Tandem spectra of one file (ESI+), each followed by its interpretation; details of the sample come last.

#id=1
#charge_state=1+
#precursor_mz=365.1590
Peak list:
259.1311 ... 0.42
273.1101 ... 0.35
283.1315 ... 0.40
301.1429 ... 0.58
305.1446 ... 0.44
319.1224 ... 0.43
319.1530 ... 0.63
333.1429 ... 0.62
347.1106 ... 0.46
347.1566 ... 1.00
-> The ion is C19H25O7+. This scan alone may not settle the call. Retention time: 261 s.

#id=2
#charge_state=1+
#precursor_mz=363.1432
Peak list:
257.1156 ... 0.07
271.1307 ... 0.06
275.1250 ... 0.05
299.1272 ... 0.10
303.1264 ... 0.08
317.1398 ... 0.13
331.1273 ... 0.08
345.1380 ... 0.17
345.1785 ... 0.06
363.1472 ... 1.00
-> Losses from the precursor: CH2O2 + H2O to 299.1272. Retention time: 263 s.

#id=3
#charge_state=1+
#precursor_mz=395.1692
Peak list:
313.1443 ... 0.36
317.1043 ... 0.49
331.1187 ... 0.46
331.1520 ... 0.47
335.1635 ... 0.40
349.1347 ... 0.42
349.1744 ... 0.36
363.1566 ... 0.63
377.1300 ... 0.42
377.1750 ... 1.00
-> The ion is C20H27O8+. This scan alone may not settle the call. Retention time: 266 s.

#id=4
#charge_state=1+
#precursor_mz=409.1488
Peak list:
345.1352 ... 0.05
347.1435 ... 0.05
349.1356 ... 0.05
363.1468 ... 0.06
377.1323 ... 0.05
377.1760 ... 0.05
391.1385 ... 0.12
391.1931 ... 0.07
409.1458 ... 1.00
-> Tentative composition C20H25O9+. Retention time: 267 s.

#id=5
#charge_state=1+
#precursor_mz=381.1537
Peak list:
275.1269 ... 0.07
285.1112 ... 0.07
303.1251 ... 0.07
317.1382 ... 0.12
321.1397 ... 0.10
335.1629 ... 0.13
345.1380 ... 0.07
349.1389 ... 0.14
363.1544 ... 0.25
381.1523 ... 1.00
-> The ion is C19H25O8+. This scan alone may not settle the call. Retention time: 268 s.

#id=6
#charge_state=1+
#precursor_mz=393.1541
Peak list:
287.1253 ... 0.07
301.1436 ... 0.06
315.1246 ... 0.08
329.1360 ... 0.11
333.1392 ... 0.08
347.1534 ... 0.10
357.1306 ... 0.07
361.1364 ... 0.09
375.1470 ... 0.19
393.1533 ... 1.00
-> Tentative composition C20H25O8+. Retention time: 268 s.

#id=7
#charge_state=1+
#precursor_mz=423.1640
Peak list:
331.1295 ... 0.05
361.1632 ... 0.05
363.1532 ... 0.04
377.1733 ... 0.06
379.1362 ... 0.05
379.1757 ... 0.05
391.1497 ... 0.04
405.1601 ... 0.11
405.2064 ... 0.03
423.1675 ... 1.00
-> Unknown. Retention time: 268 s.

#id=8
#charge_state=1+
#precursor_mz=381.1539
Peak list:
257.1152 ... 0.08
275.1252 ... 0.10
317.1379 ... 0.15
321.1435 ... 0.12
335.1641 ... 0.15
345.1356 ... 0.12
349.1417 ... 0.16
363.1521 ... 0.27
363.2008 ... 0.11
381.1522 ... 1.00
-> The ion is C19H25O8+. This scan alone may not settle the call. Retention time: 270 s.

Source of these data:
Source given for the study: environmental samples
Instrument: Q Exactive
Material: deep seawater dissolved organic matter
Setting: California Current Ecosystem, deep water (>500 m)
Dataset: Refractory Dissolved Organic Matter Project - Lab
